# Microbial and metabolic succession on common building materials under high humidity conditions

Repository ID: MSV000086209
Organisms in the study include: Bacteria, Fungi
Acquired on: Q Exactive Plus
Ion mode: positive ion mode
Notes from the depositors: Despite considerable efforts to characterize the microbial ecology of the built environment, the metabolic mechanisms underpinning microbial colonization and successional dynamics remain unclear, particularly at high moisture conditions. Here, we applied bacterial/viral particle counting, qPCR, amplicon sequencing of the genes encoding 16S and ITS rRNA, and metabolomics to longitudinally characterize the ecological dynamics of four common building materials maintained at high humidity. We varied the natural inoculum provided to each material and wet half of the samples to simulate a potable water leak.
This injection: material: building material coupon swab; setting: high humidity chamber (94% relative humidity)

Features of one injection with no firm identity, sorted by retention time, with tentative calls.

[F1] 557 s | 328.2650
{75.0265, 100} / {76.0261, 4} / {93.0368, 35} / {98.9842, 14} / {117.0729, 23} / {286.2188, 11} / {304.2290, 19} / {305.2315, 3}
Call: Losses from the precursor: C3H6 to 286.2188. Formula candidates: C19H38NOS+ 0.30.

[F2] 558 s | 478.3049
{210.1279, 21} C15H16N+ / {214.1215, 60} C14H16NO+ / {282.1841, 68} C19H24NO+ (C10H16N2O2 lost) / {295.1928, 21} C20H25NO+• / {338.1844, 63} C20H24N3O2+ (C9H16O lost) / {350.2461, 38} C24H32NO+ (C5H8N2O2 lost) / {354.1794, 100} C20H24N3O3+ (C9H16 lost) / {355.1838, 23} / {406.2485, 27} C25H32N3O2+ (C4H8O lost) / {422.2416, 56} C25H32N3O3+ (C4H8 lost)
Call: [M+H]+ of C29H39N3O3; a weak lead is 29-hydroxyechinulin, C=CC(C)(C)c1[nH]c2c(CC=C(C)CO)cc(CC=C(C)C)cc2c1CC1NC(=O)C(C)NC1=O or something close to it. Confidence 0.51.

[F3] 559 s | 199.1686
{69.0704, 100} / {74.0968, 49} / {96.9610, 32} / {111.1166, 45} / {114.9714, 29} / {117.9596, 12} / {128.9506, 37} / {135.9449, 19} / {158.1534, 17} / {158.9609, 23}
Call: The ion is C12H23O2+. Much of the strong signal is not assigned to this ion.

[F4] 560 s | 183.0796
{69.0338, 3} / {95.0492, 3} / {98.9842, 10} / {100.9564, 3} / {105.0335, 100} C7H5O+ benzoyl / {106.0370, 5} / {113.9636, 17} / {118.9670, 3} / {141.9578, 4} / {183.0798, 29} precursor
Call: [M+H]+ of C13H10O, probably Benzophenone, O=C(c1ccccc1)c1ccccc1. Class: Benzene and substituted derivatives. Confidence 0.80.
Structure candidates for C13H10O [M+H]+, most likely first: Benzophenone, O=C(c1ccccc1)c1ccccc1: 0.80 | 1-phenylhepta-3,5-diyn-1-one, CC#CC#CCC(=O)c1ccccc1: 0.04 | not listed: 0.16

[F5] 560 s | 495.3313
{214.1219, 40} C14H16NO+ / {282.1842, 64} C19H24NO+ / {295.1926, 14} / {336.1684, 15} C20H22N3O2+ (C9H21NO lost) / {338.1843, 46} C20H24N3O2+ (C9H19NO lost) / {350.2457, 44} / {354.1792, 100} C20H24N3O3+ (C9H19N lost) / {355.1831, 15} / {406.2482, 30} C25H32N3O2+ (C4H11NO lost) / {422.2428, 50} C25H32N3O3+ (C4H11N lost)
Call: [M+NH4]+ of C29H39N3O3; a weak lead is 29-hydroxyechinulin, C=CC(C)(C)c1[nH]c2c(CC=C(C)CO)cc(CC=C(C)C)cc2c1CC1NC(=O)C(C)NC1=O or something close to it. Confidence 0.51.
Structure candidates for C29H39N3O3 [M+NH4]+, most likely first: 29-hydroxyechinulin, C=CC(C)(C)c1[nH]c2c(CC=C(C)CO)cc(CC=C(C)C)cc2c1CC1NC(=O)C(C)NC1=O: 0.11 | not listed: 0.89

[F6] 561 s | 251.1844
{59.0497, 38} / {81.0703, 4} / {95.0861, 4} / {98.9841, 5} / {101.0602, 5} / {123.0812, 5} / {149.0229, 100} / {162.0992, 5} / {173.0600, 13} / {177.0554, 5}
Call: Small ions: 59.0497 C3H7O+.

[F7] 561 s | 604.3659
{97.1012, 18} C7H13+ / {109.1014, 22} C8H13+ / {125.0960, 38} C8H13O+ / {171.1010, 58} C9H15O3+ / {189.1121, 25} C9H17O4+ / {227.1272, 100} C12H19O4+ / {228.1315, 8} / {245.1382, 9} C12H21O5+ / {397.2204, 20} C21H33O7+ / {399.2367, 29} C21H35O7+
Call: Tentative composition C30H54NO11+.

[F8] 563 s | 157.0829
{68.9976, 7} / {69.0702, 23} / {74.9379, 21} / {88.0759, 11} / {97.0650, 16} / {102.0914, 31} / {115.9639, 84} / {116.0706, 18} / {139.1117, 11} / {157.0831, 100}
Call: Tentative composition C6H14NaO3+. Another ion of the same compound would help confirm this. Much of the strong signal is not assigned to this ion.

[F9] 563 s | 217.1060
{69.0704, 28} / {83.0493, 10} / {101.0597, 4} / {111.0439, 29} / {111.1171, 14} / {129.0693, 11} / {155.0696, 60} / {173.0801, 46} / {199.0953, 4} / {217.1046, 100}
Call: Formula candidates: C10H17O5+ 0.81. The first would be C10H16O5 as [M+H]+. Assuming C10H17O5+: main product ions: 199.0953 C10H15O4+, 173.0801 C8H13O4+, 155.0696 C8H11O3+, 111.1171 C8H15+, 111.0439 C6H7O2+, 101.0597 C5H9O2+, 83.0493 C5H7O+, 69.0704 C5H9+.

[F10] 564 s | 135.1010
{59.0497, 3} / {73.0653, 100} C4H9O+ (*CCOCC) / {74.0685, 2} / {89.0600, 23} C4H9O2+ (C2H6O lost) / {107.0490, 2} / {117.0909, 3}
Call: [M+H]+ of C6H14O3, probably 2-(2-Ethoxyethoxy)ethanol, CCOCCOCCO. Class: Organooxygen compounds. Confidence 0.80.
Structure candidates for C6H14O3 [M+H]+, most likely first: 2-(2-Ethoxyethoxy)ethanol, CCOCCOCCO: 0.80 | not listed: 0.20

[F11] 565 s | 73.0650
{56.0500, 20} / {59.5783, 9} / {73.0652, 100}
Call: The ion is C4H9O+. This scan alone may not settle the call.

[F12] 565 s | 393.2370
{69.0703, 25} C5H9+ / {149.0228, 35} C8H5O3+ / {255.0985, 20} C9H20O6P+ (C10H18 lost) / {256.1067, 65} / {257.1112, 19} / {268.1074, 55} / {323.1609, 16} C14H28O6P+ (C5H10 lost) / {324.1697, 26} / {336.1684, 18} / {376.2570, 100}
Call: Tentative composition C19H38O6P+. This scan alone may not settle the call. Confidence 0.67.
Structure candidates for C19H37O6P [M+H]+, most likely first: CPA(16:0/0:0), CCCCCCCCCCCCCCCC(=O)OCC1COP(=O)(O)O1: 0.33 | not listed: 0.67

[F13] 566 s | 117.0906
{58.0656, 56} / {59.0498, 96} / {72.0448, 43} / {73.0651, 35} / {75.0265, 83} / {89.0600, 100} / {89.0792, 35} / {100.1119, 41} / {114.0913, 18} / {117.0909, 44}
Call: Tentative composition C6H13O2+. Much of the strong signal is not assigned to this ion.

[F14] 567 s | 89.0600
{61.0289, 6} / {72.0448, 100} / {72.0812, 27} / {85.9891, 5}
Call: Tentative composition C4H9O2+. This scan alone may not settle the call. Much of the strong signal is not assigned to this ion.

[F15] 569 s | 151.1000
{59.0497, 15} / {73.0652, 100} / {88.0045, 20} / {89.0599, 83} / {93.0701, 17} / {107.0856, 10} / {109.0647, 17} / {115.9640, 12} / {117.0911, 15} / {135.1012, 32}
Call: Small ions: 107.0856 C8H11+, 93.0701 C7H9+.
